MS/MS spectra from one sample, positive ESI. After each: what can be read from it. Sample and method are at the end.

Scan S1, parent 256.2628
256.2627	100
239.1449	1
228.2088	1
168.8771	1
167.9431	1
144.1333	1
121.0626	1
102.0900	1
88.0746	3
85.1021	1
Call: C16H34NO+; most likely C16H33NO as [M+H]+. No structure assigned. Eluted at 7.0 min.

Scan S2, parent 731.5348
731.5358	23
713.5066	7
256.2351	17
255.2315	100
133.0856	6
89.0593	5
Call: Ion formula probably C37H77O13+. The selected precursor is its M+2 isotope peak. (p = 0.74). Eluted at 6.8 min.

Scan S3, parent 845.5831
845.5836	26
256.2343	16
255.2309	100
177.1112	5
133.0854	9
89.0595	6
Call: [M+H]+ of C42H84O16; a weak lead is CCCCCCCCCCCCCC(=O)OCCOCCOCCOCCOCCOCCOCCOCCOCCOCCOCCOCCOCCOCCO or something close to it. (p = 0.61). Eluted at 6.8 min.
Assigned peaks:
- 845.5836 C42H85O16+ precursor
- 255.2309 C16H31O2+
- 89.0595 C4H9O2+
Structure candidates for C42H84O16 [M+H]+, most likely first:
- CCCCCCCCCCCCCC(=O)OCCOCCOCCOCCOCCOCCOCCOCCOCCOCCOCCOCCOCCOCCO: 61%
- something else: 39%

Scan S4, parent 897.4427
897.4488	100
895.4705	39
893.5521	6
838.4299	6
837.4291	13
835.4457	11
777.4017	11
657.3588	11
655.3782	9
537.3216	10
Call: Ion formula probably C43H70NaO18+. A better scan would help confirm this. (p = 0.79). Eluted at 6.7 min.
Assigned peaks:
- 897.4488 C43H70NaO18+ precursor
- 837.4291 C43H65O16+ (loss of H5NaO2)
- 835.4457 C42H68NaO15+ (loss of CH2O3)
- 657.3588 C35H54NaO10+
- 655.3782 C36H56NaO9+
- 537.3216 C24H50NaO11+

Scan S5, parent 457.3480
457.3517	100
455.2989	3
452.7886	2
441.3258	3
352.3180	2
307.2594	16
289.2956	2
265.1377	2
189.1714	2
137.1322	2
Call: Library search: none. Formula: undetermined. Fragments with one fitting formula: 137.1322 C10H17+. Eluted at 7.3 min.

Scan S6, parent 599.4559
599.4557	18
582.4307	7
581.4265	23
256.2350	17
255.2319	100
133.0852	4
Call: Ion formula probably C31H65O10+. The selected precursor is its M+2 isotope peak. (p = 0.67). Eluted at 6.9 min.

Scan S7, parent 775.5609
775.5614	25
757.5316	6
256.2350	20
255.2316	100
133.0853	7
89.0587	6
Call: Ion formula probably C39H81O14+. The selected precursor is its M+2 isotope peak. (p = 0.67). Eluted at 6.9 min.

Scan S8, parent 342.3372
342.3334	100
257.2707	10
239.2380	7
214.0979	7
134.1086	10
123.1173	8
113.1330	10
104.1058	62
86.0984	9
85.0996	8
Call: C21H44NO2+; most likely C21H43NO2 as [M+H]+. No structure assigned. Likely class: Fatty Acyls. (p = 0.73). Eluted at 7.3 min.
Assigned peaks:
- 342.3334 C21H44NO2+ precursor
- 239.2380 C16H31O+
- 134.1086 C10H14+•
- 123.1173 C9H15+
- 113.1330 C8H17+
- 104.1058 C5H14NO+
Structure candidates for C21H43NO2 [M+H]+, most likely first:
- N-[(2R)-1-hydroxy-3-methylbutan-2-yl]hexadecanamide, CCCCCCCCCCCCCCCC(=O)NC(CO)C(C)C: 35%
- N-(4-methoxybutyl)hexadecanamide, CCCCCCCCCCCCCCCC(=O)NCCCCOC: 4%
- something else: 61%

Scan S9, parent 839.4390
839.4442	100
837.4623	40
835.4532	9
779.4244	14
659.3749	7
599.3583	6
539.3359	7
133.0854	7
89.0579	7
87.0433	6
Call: Ion formula probably C41H68NaO16+. A better scan would help confirm this. Eluted at 6.7 min.

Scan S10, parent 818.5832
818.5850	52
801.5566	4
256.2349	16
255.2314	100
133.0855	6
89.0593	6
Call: Likely CCCCCCCCCCCCCC(=O)OCCOCCOCCOCCOCCOCCOCCOCCOCCOCCOCCOCCOCCO or a close isomer (C40H80O15, [M+NH4]+). (p = 0.78). Eluted at 6.8 min.
Assigned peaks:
- 818.5850 C40H84NO15+ precursor
- 801.5566 C40H81O15+ (loss of NH3)
- 255.2314 C16H31O2+
- 89.0593 C4H9O2+
Structure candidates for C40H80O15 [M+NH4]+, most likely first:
- CCCCCCCCCCCCCC(=O)OCCOCCOCCOCCOCCOCCOCCOCCOCCOCCOCCOCCOCCO: 78%
- something else: 22%

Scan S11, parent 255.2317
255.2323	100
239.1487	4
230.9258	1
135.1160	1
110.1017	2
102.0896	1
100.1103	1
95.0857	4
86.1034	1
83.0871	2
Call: C16H31O2+; most likely C16H30O2 as [M+H]+. No structure assigned. Eluted at 7.0 min.

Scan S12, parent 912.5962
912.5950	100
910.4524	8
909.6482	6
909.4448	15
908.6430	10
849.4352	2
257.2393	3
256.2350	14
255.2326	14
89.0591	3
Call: Ion formula probably C49H87NO12P+. A better scan would help confirm this. Eluted at 6.8 min.

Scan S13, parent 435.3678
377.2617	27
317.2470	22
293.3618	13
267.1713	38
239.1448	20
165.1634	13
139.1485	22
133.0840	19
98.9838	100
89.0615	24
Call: Ion formula probably C24H51O6+. A better scan would help confirm this. Much of the strong signal is not assigned to this ion. Eluted at 7.3 min.

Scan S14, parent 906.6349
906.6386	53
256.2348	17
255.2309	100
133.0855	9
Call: Likely CCCCCCCCCCCCCC(=O)OCCOCCOCCOCCOCCOCCOCCOCCOCCOCCOCCOCCOCCOCCOCCO or a close isomer (C44H88O17, [M+NH4]+). Likely class: Fatty Acyls. (p = 0.75). Eluted at 6.8 min.
Assigned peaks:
- 906.6386 C44H92NO17+ precursor
- 255.2309 C16H31O2+
Structure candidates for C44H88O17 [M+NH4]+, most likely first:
- CCCCCCCCCCCCCC(=O)OCCOCCOCCOCCOCCOCCOCCOCCOCCOCCOCCOCCOCCOCCOCCO: 75%
- something else: 25%

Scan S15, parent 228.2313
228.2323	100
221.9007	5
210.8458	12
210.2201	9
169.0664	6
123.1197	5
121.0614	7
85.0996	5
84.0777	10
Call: Ion formula probably C14H30NO+. A better scan would help confirm this. Eluted at 7.2 min.

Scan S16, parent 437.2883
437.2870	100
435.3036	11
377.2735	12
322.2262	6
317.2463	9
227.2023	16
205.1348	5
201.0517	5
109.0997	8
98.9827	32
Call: Ion formula probably C23H42NaO6+. A better scan would help confirm this. Eluted at 7.3 min.

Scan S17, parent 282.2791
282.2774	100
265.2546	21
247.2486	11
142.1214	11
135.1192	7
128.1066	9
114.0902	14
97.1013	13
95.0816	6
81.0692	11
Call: Ion formula C18H36NO+; adduct and structure open. Eluted at 7.2 min.

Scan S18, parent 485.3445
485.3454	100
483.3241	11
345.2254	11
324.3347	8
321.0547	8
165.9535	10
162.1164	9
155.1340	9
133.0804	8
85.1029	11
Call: Ion formula probably C25H50NaO7+. Eluted at 7.3 min.

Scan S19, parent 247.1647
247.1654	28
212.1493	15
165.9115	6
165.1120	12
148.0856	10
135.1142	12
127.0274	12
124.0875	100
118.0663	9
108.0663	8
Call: Ion formula probably C12H19N6+. A better scan would help confirm this. (p = 0.77). Eluted at 7.1 min.
Assigned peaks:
- 247.1654 C12H19N6+ precursor
- 148.0856 C8H10N3+ (loss of C4H9N3)
- 124.0875 C6H10N3+

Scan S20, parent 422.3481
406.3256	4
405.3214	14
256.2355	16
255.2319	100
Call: Ion formula C22H48NO6+; adduct and structure open. Much of the strong signal is not assigned to this ion. Eluted at 7.0 min.

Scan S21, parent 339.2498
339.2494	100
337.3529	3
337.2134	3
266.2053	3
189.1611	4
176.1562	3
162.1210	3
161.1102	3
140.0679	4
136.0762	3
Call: Ion formula probably C18H36NaO4+. A better scan would help confirm this. Eluted at 7.0 min.

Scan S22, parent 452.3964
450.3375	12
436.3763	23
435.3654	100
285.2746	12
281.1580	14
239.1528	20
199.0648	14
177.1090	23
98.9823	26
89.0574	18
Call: Ion formula probably C24H54NO6+. A better scan would help confirm this. Eluted at 7.3 min.

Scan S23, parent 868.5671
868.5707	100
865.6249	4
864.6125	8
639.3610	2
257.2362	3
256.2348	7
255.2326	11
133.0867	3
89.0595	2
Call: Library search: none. Formula: undetermined. Fragments with one fitting formula: 89.0595 C4H9O2+. Eluted at 6.8 min.

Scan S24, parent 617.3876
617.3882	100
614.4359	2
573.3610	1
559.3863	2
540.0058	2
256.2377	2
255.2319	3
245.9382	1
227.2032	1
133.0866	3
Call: Ion formula probably C30H58NaO11+. A better scan would help confirm this. Eluted at 6.9 min.

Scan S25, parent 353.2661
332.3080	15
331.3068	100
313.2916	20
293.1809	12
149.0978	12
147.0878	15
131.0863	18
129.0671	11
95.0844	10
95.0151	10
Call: Ion formula C19H38NaO4+; adduct and structure open. Another ion of the same compound would help confirm this. Much of the strong signal is not assigned to this ion. Eluted at 7.1 min.

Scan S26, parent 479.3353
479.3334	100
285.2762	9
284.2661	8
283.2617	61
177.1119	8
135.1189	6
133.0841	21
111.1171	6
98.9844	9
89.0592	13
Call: Ion formula probably C31H44NO3+. The selected precursor is its M+1 isotope peak. (p = 0.60). Eluted at 7.3 min.

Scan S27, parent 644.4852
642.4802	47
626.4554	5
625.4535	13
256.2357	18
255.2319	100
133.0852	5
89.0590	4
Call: Ion formula probably C34H71KNO7+. Another ion of the same compound would help confirm this. (p = 0.75). Eluted at 6.9 min.
Assigned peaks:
- 255.2319 C16H31O2+

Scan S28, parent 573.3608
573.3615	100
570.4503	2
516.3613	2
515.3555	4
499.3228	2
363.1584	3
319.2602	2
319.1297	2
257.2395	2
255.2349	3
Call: Ion formula C28H54NaO10+; adduct and structure open. A better scan would help confirm this. Eluted at 6.9 min.

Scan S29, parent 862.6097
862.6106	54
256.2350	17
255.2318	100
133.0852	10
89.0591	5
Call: Likely CCCCCCCCCCCCCC(=O)OCCOCCOCCOCCOCCOCCOCCOCCOCCOCCOCCOCCOCCOCCO or a close isomer (C42H84O16, [M+NH4]+). (p = 0.78). Eluted at 6.8 min.
Assigned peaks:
- 862.6106 C42H88NO16+ precursor
- 255.2318 C16H31O2+
- 89.0591 C4H9O2+
Structure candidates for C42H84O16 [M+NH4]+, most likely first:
- CCCCCCCCCCCCCC(=O)OCCOCCOCCOCCOCCOCCOCCOCCOCCOCCOCCOCCOCCOCCO: 78%
- something else: 22%

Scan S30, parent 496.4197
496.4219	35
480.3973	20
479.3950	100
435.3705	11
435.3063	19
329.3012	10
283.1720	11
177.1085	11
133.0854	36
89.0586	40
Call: Ion formula probably C26H58NO7+. (p = 0.58). Eluted at 7.3 min.
Assigned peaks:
- 496.4219 C26H58NO7+ precursor
- 479.3950 C26H55O7+ (loss of NH3)
Structure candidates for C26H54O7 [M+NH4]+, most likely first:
- 3,6,9,12,15,18-Hexaoxadotriacontan-1-ol, CCCCCCCCCCCCCCOCCOCCOCCOCCOCCOCCO: 36%
- something else: 64%

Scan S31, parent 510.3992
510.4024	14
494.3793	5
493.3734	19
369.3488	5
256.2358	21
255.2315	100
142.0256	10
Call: [M+NH4]+ of C26H52O8; a weak lead is CCCCCCCCCCCCCC(=O)OCCOCCOCCOCCOCCOCCO or something close to it. Likely class: Fatty Acyls. (p = 0.60). Eluted at 7.0 min.
Assigned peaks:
- 510.4024 C26H56NO8+ precursor
- 493.3734 C26H53O8+ (loss of NH3)
- 255.2315 C16H31O2+
Structure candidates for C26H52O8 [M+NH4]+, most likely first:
- CCCCCCCCCCCCCC(=O)OCCOCCOCCOCCOCCOCCO: 60%
- something else: 40%

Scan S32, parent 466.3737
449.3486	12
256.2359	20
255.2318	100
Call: [M+NH4]+ of C24H48O7; a weak lead is CCCCCCCCCCCCCC(=O)OCCOCCOCCOCCOCCO or something close to it. Likely class: Fatty Acyls. (p = 0.67). Eluted at 7.0 min.
Assigned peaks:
- 449.3486 C24H49O7+ (loss of NH3)
- 255.2318 C16H31O2+
Structure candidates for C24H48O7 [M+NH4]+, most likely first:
- CCCCCCCCCCCCCC(=O)OCCOCCOCCOCCOCCO: 67%
- something else: 33%

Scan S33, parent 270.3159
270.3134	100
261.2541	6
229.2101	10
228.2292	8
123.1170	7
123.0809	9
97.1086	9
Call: Ion formula probably C18H40N+. Eluted at 7.0 min.

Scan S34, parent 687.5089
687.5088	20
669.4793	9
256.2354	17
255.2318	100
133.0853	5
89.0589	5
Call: Ion formula probably C35H73O12+. The selected precursor is its M+2 isotope peak. (p = 0.70). Eluted at 6.9 min.

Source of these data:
Sample origin: Homo sapiens
MS platform: maXis
Preparation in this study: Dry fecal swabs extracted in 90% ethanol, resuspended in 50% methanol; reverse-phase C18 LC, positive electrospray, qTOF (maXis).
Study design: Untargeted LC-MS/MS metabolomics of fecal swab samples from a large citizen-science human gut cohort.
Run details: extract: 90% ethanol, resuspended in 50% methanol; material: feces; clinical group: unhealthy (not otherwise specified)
Title: AmericanGut3K dataset
Keywords: Fecal
